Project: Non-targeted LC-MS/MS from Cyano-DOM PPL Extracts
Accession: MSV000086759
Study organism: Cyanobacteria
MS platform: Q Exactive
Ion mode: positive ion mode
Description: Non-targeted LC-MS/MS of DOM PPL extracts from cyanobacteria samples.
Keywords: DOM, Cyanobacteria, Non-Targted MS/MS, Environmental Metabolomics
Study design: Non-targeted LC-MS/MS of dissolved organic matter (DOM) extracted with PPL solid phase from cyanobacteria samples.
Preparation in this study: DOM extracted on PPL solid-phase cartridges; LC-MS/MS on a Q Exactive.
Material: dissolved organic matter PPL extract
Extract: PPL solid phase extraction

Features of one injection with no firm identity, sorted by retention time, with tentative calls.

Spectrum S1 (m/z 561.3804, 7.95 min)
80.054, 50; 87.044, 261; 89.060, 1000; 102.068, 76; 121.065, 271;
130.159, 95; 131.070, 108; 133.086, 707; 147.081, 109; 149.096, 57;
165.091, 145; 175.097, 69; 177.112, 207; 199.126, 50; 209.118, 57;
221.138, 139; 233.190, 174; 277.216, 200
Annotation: C33H53O7+; most likely C33H52O7 as [M+H]+. No structure assigned. A better scan would help confirm this. Confidence 0.70.
Peak formulas, by exact mass: 87.044 C4H7O2+; 121.065 C8H9O+; 131.070 C6H11O3+; 147.081 C10H11O+; 149.096 C10H13O+; 165.091 C10H13O2+; 175.097 C8H15O4+; 209.118 C12H17O3+; 233.190 C16H25O+; 277.216 C18H29O2+

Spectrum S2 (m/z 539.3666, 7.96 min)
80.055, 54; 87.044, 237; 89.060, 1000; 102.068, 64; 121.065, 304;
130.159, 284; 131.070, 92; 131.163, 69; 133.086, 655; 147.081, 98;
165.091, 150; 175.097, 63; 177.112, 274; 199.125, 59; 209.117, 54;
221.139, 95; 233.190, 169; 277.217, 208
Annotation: Fragments with one fitting formula: 133.086 C6H13O3+, 131.070 C6H11O3+, 130.159 C8H20N+, 121.065 C8H9O+, 89.060 C4H9O2+, 87.044 C4H7O2+.

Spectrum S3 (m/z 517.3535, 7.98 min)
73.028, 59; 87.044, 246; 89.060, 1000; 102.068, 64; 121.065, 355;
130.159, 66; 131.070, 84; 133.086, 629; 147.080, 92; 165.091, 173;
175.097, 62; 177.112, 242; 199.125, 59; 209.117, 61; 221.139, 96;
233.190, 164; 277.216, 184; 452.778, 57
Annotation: C31H49O6+; most likely C31H48O6 as [M+H]+. No structure assigned. Confidence 0.76.
Peak formulas, by exact mass: 73.028 C3H5O2+; 87.044 C4H7O2+; 121.065 C8H9O+; 131.070 C6H11O3+; 147.080 C10H11O+; 165.091 C10H13O2+; 175.097 C8H15O4+; 209.117 C12H17O3+; 233.190 C16H25O+; 277.216 C18H29O2+
